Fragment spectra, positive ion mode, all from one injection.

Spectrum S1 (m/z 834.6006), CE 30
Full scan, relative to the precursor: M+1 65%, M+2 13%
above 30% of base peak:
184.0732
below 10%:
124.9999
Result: C48H85NO8P+; most likely C48H84NO8P as [M+H]+. No structure assigned. Class: Glycerophospholipids. Estimated probability 0.99. tR 11.0 min.
Annotated peaks: 184.0732 C5H15NO4P+

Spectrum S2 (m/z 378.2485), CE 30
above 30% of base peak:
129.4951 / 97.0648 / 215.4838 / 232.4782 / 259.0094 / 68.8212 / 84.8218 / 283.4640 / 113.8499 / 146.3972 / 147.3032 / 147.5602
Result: Ion formula C18H36NO7+; adduct and structure open. A better scan would help confirm this. Some main peaks are unassigned, so the spectrum may be mixed. The spectrum may be mixed. tR 11.3 min.

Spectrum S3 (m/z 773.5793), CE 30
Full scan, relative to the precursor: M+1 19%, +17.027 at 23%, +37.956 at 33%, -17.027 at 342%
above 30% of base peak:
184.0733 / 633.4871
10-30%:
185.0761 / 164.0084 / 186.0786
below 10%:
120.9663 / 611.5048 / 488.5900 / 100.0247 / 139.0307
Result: Ion formula C42H82N2O8P+; adduct and structure open. This ion alone may not settle the call. tR 11.0 min.

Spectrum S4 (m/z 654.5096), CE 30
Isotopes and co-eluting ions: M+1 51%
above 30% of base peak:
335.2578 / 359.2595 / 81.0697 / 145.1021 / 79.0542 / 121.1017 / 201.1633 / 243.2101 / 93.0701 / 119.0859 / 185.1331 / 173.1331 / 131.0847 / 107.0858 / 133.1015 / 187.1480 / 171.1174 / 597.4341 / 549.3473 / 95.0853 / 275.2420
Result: Ion formula C41H68NO5+; adduct and structure open. Class: Glycerolipids. A better scan would help confirm this. Estimated probability 0.96. tR 11.0 min.
Annotated peaks: 359.2595 C26H33N+• | 335.2578 C21H35O3+ | 243.2101 C18H27+ | 201.1633 C15H21+ | 187.1480 C14H19+ | 173.1331 C13H17+ | 171.1174 C13H15+ | 133.1015 C10H13+ | 131.0847 C10H11+ | 121.1017 C9H13+ | 119.0859 C9H11+ | 107.0858 C8H11+ | 95.0853 C7H11+ | 93.0701 C7H9+ | 81.0697 C6H9+ | 79.0542 C6H7+

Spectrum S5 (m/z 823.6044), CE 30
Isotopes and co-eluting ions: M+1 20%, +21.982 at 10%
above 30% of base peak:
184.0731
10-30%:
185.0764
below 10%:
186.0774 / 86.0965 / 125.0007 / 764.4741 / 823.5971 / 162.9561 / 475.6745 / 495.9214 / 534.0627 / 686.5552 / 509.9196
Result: Tentative composition C47H85NO8P+. tR 11.3 min.

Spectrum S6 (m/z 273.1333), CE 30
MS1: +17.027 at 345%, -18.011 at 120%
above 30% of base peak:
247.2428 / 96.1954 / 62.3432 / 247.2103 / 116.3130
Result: Tentative composition C13H21O6+. This ion alone may not settle the call. Some main peaks are unassigned, so the spectrum may be mixed. tR 11.1 min.

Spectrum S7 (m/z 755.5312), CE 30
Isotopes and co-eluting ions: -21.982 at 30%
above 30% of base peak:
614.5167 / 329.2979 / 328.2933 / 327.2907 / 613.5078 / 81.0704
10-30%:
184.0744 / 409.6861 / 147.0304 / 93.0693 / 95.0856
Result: Low-mass fragments fit 95.0856 C7H11+, 93.0693 C7H9+. No confident formula. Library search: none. tR 11.3 min.

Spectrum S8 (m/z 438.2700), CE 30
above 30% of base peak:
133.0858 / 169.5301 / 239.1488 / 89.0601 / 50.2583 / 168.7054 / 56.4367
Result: Tentative composition C20H40NO9+. The call may need more than this one scan. Some main peaks are unassigned, so the spectrum may be mixed. The spectrum may be mixed. tR 11.0 min.

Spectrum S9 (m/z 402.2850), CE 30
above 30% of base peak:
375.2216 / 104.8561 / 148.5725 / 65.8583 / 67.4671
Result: Tentative composition C21H40NO6+. A better scan would help confirm this. Some main peaks are unassigned, so the spectrum may be mixed. The spectrum may be mixed. tR 11.3 min.

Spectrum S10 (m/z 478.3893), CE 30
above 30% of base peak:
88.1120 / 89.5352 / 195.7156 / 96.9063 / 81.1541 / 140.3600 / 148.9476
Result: Tentative composition C29H52NO4+. Some main peaks are unassigned, so the spectrum may be mixed. The spectrum may be mixed. tR 11.3 min.

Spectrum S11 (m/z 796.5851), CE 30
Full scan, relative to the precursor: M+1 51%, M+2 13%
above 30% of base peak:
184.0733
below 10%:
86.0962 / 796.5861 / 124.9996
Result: C45H83NO8P+; most likely C45H82NO8P as [M+H]+. No structure assigned. Class: Glycerophospholipids. Estimated probability 0.88. tR 11.2 min.
Annotated peaks: 796.5861 C45H83NO8P+ (precursor) | 184.0733 C5H15NO4P+

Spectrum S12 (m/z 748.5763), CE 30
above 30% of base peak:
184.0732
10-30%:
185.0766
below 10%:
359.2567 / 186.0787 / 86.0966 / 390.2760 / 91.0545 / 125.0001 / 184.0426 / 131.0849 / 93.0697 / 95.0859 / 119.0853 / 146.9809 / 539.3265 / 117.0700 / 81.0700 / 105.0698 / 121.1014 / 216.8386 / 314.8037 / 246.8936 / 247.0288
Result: Probably PC 33:1, C41H80NO8P, as [M+H]+. The selected precursor is its M+2 isotope peak. Estimated probability 0.87. The spectrum may be mixed. tR 11.2 min.

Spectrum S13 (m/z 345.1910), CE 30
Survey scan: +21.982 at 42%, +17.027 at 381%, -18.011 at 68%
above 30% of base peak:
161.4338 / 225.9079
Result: Tentative composition C17H29O7+. This ion alone may not settle the call. Some main peaks are unassigned, so the spectrum may be mixed. tR 10.9 min.

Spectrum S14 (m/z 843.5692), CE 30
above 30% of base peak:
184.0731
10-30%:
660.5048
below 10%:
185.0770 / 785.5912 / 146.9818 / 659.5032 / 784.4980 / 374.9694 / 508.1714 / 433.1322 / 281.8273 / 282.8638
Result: Tentative composition C47H82NNaO8P+. Class: Glycerophospholipids. The selected precursor is its M+1 isotope peak. Estimated probability 0.81. The spectrum may be mixed. tR 11.3 min.

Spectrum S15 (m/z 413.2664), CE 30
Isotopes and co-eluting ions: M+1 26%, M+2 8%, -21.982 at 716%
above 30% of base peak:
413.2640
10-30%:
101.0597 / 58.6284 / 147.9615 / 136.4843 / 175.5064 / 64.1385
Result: Ion formula C24H38NaO4+; adduct and structure open. A better scan would help confirm this. tR 11.0 min.

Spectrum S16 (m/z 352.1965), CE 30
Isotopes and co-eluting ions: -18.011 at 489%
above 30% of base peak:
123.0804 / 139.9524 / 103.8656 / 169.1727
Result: Tentative composition C15H30NO8+. This ion alone may not settle the call. Some main peaks are unassigned, so the spectrum may be mixed. tR 11.1 min.

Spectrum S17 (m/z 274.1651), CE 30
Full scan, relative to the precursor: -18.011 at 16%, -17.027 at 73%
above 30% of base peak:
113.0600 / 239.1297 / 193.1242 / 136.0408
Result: Ion formula C13H24NO5+; adduct and structure open. A better scan would help confirm this. tR 11.0 min.

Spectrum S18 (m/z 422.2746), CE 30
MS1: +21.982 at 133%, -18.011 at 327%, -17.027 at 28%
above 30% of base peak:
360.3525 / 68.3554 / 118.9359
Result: Tentative composition C20H40NO8+. This ion alone may not settle the call. Some main peaks are unassigned, so the spectrum may be mixed. tR 10.9 min.

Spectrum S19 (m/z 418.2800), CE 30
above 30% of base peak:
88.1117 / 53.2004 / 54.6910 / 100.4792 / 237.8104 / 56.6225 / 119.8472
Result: Tentative composition C21H40NO7+. This ion alone may not settle the call. Some main peaks are unassigned, so the spectrum may be mixed. The spectrum may be mixed. tR 11.2 min.

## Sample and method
Mass spectrometer: Thermo Orbitrap ID-X Tribrid
Sample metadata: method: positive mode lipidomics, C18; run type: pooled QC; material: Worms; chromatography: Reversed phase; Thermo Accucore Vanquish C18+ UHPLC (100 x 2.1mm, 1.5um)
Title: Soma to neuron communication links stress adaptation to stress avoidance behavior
